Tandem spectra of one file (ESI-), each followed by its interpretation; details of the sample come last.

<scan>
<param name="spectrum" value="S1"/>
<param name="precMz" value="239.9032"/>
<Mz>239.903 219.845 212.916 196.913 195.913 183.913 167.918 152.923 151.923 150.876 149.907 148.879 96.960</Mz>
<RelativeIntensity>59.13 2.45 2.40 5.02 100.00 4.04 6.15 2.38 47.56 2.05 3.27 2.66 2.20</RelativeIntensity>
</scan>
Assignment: Reads as inorganic or metal-containing ion. (p = 0.80). Collision energy 35.

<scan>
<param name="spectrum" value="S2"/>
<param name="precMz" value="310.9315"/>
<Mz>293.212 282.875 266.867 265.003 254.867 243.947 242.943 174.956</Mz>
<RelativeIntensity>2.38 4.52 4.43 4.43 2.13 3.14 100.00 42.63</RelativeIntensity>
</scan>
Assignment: Reads as inorganic or metal-containing ion. (p = 0.80). Collision energy 35.

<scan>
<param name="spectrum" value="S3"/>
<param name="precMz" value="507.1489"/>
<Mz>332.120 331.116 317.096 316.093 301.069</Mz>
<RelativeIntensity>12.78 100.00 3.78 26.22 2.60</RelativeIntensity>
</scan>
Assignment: Ion C22H28NaO12-, likely [M+Na-2H]- of C22H30O12; structure open. This ion alone may not settle the call. (p = 0.90). Collision energy 35.
Peak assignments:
331.116 C16H20NaO6-
316.093 C15H17NaO6-•

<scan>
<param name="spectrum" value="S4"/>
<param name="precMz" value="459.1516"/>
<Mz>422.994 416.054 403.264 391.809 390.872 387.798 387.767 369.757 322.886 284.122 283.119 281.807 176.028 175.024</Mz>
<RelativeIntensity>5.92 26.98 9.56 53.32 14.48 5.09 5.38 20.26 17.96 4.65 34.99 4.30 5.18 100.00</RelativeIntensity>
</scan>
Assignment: Tentative composition C20H27O12-. (p = 0.55). Collision energy 35.
Peak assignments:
283.119 C14H19O6-
175.024 C6H7O6-

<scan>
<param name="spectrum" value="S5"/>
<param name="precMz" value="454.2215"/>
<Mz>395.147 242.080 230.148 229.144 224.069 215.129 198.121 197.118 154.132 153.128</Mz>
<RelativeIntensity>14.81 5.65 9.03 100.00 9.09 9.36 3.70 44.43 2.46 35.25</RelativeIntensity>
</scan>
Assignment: Tentatively the lipid LPC 11:1;O2 (C19H38NO9P, [M-H]-). (p = 0.85). Collision energy 35.
Peak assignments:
395.147 C16H28O9P- (C3H9N lost)
242.080 C7H17NO6P-
229.144 C12H21O4-
224.069 C7H15NO5P-
215.129 C11H19O4-
197.118 C11H17O3-
153.128 C10H17O-

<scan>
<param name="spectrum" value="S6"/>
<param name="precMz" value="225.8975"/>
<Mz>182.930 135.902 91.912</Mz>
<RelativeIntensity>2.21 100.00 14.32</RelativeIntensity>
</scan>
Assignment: Reads as inorganic or metal-containing ion. (p = 0.65). Collision energy 35.

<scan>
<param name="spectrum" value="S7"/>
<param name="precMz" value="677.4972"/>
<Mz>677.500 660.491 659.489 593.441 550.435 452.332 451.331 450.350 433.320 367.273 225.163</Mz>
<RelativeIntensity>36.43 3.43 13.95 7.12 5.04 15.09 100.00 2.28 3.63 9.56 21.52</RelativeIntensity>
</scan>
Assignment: Tentative composition C36H65N6O6-. (p = 0.70). Collision energy 35.
Peak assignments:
677.500 C36H65N6O6- precursor
451.331 C26H45NO5-•
Ranked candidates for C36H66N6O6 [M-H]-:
O=C1CCCCC(=O)NCCCCCCNC(=O)CCCCC(=O)NCCCCCCNC(=O)CCCCC(=O)NCCCCCCN1, p=17%
CC(C)CC1NC(=O)C(CC(C)C)NC(=O)C(CC(C)C)NC(=O)C(CC(C)C)NC(=O)C(CC(C)C)NC(=O)C(CC(C)C)NC1=O, p=7%
O=C1CCCCCNC(=O)CCCCCNC(=O)CCCCCNC(=O)CCCCCNC(=O)CCCCCNC(=O)CCCCCN1, p=3%
something else, p=73%

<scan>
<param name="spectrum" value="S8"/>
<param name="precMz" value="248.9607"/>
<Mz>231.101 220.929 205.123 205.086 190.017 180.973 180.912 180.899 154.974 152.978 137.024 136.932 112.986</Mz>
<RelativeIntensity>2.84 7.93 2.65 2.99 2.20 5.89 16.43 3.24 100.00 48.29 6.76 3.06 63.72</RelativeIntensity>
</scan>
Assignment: Reads as inorganic or metal-containing ion. (p = 0.80). Collision energy 35.

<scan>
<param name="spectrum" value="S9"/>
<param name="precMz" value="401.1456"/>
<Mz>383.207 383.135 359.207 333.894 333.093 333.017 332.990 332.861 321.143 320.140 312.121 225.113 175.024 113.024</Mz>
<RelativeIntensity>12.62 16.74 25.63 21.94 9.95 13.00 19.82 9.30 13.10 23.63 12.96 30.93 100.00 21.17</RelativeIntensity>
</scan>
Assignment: Tentative composition C18H25O10-. (p = 0.81). Collision energy 35.
Peak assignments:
383.135 C18H23O9- (H2O lost)
312.121 C15H20O7-•
225.113 C12H17O4-
175.024 C6H7O6-
113.024 C5H5O3-

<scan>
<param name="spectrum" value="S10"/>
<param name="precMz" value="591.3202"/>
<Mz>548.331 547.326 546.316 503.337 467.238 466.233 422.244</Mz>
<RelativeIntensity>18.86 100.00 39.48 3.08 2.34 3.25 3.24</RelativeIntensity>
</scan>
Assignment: Ion C33H43N4O6-, likely [M-H]- of C33H44N4O6; structure open. Collision energy 35.

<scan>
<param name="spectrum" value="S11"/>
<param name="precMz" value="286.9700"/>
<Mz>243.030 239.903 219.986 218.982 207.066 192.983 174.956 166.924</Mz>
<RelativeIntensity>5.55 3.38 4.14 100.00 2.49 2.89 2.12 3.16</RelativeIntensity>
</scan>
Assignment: Reads as inorganic or metal-containing ion. (p = 0.80). Collision energy 35.

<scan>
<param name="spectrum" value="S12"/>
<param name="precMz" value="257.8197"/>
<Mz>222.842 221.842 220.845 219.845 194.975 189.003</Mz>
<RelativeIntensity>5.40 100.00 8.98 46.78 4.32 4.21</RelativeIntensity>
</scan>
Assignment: Reads as inorganic or metal-containing ion. (p = 0.80). Collision energy 35.

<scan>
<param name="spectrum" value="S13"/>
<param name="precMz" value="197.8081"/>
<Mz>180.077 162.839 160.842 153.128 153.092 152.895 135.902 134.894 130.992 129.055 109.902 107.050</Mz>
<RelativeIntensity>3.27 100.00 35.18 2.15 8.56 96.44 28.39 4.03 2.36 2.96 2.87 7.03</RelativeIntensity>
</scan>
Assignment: Reads as inorganic or metal-containing ion. (p = 0.80). Collision energy 35.

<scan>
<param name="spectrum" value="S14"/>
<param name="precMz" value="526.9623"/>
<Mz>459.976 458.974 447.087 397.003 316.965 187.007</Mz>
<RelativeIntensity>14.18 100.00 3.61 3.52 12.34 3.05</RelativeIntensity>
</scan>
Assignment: Reads as inorganic or metal-containing ion. (p = 0.65). Collision energy 35.

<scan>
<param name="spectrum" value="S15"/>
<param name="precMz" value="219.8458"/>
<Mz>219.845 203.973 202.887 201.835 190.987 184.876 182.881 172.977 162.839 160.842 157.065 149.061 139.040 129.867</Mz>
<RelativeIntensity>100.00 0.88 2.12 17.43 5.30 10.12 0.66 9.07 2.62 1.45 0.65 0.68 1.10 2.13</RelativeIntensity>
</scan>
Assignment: Reads as inorganic or metal-containing ion. (p = 0.80). Collision energy 35.

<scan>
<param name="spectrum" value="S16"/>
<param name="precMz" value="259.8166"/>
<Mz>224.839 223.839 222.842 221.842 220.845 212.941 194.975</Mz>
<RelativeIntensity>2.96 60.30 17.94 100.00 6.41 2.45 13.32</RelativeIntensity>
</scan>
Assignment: Reads as inorganic or metal-containing ion. (p = 0.80). Collision energy 35.

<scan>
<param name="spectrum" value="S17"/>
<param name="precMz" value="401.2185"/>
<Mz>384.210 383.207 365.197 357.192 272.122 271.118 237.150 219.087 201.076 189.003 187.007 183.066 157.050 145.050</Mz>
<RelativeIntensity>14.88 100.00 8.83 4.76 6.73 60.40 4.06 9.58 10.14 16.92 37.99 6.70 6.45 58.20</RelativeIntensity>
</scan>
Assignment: Tentative composition C20H33O8-. (p = 0.57). Collision energy 35.
Peak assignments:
383.207 C20H31O7- (H2O lost)
365.197 C20H29O6- (2 H2O lost)
357.192 C18H29O7- (C2H4O lost)
271.118 C13H19O6-
237.150 C14H21O3-
219.087 C9H15O6-
201.076 C9H13O5-
183.066 C9H11O4-
157.050 C7H9O4-
145.050 C6H9O4-

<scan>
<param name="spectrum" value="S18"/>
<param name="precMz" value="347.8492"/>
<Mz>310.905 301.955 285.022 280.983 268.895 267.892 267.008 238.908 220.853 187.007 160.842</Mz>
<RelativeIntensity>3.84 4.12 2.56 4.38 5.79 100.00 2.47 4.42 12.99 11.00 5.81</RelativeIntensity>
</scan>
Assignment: Reads as inorganic or metal-containing ion. (p = 0.80). Collision energy 35.

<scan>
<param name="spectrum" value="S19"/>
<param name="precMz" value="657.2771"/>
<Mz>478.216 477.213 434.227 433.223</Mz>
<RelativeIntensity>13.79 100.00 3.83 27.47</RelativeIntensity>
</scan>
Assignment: Tentative composition C31H45O15-. (p = 0.53). Collision energy 35.
Peak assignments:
477.213 C25H33O9-
433.223 C24H33O7-

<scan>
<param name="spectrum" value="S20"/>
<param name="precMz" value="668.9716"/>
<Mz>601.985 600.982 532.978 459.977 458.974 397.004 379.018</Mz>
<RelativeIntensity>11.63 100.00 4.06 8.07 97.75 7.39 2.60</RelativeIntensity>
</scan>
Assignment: Reads as inorganic or metal-containing ion. (p = 0.65). Collision energy 35.

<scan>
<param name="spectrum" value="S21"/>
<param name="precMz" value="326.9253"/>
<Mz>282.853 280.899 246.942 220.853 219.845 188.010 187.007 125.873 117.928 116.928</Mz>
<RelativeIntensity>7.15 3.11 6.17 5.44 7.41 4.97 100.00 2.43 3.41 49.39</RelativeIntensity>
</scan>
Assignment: Reads as inorganic or metal-containing ion. (p = 0.65). Collision energy 35.

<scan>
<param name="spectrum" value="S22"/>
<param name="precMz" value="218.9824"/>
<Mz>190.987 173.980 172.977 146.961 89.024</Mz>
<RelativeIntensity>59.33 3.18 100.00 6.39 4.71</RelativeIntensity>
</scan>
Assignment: Reads as inorganic or metal-containing ion. (p = 0.80). Collision energy 35.

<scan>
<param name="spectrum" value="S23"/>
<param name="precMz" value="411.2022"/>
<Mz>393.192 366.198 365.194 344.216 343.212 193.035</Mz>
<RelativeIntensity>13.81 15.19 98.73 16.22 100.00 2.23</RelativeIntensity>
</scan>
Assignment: Tentative composition C21H31O8-. Collision energy 35.

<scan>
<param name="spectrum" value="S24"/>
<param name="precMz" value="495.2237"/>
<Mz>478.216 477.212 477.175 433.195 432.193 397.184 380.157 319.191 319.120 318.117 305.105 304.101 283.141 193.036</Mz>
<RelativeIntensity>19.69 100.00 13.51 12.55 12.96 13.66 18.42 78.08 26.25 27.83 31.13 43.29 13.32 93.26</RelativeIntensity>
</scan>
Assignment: Tentative composition C25H35O10-. (p = 0.65). Collision energy 35.
Peak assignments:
477.212 C25H33O9- (H2O lost)
319.191 C19H27O4-
193.036 C6H9O7-
Ranked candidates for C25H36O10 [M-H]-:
Atractyligenin 2-glucuronide, C=C1C2CCC3C4(C)CC(OC5OC(C(=O)O)C(O)C(O)C5O)CC(C(=O)O)C4CCC3(C2)C1O, p=29%
something else, p=71%

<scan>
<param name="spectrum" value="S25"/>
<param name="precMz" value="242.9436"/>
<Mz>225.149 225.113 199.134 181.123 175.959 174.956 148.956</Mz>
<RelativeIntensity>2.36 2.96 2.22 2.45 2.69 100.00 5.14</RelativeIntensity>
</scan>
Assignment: Reads as inorganic or metal-containing ion. (p = 0.65). Collision energy 35.

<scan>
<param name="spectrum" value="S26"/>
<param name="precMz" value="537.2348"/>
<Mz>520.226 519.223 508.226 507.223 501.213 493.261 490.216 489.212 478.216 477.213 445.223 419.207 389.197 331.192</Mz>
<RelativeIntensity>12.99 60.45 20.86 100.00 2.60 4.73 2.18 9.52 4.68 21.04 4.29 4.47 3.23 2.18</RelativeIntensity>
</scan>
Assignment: Tentative composition C27H37O11-. Class: Steroids and steroid derivatives. (p = 0.76). Collision energy 35.
Peak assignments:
519.223 C27H35O10- (H2O lost)
507.223 C26H35O10- (CH2O lost)
489.212 C26H33O9- (CH4O2 lost)
477.213 C25H33O9- (C2H4O2 lost)
445.223 C25H33O7- (C2H4O4 lost)
419.207 C23H31O7-

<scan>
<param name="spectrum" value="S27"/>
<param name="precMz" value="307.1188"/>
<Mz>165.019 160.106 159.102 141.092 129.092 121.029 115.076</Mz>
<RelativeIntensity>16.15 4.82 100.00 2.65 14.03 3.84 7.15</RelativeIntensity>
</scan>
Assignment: Tentatively Mono-(2-ethyl-5-carboxypentyl) phthalate, CCC(CCCC(=O)O)COC(=O)c1ccccc1C(=O)O or a related isomer (C16H20O6, [M-H]-). Class: Benzene and substituted derivatives. (p = 0.67). Collision energy 35.
Peak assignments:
165.019 C8H5O4-
159.102 C8H15O3-
129.092 C7H13O2-
115.076 C6H11O2-

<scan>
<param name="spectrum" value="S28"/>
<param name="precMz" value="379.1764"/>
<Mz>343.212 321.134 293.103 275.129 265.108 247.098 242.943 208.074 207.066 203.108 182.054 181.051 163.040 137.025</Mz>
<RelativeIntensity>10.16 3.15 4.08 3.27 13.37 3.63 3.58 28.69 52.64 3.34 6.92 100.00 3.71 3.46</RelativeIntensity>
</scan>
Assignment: Tentative composition C20H27O7-. (p = 0.71). Collision energy 35.
Peak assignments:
293.103 C15H17O6- (C5H10O lost)
265.108 C14H17O5-
208.074 C11H12O4-•
207.066 C11H11O4-
181.051 C9H9O4-

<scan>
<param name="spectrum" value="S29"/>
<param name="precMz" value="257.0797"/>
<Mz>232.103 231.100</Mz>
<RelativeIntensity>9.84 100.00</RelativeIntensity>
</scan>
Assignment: Ion formula C13H14NaO4-; adduct and structure open. This ion alone may not settle the call. Some main peaks are unassigned, so the spectrum may be mixed. Collision energy 35.
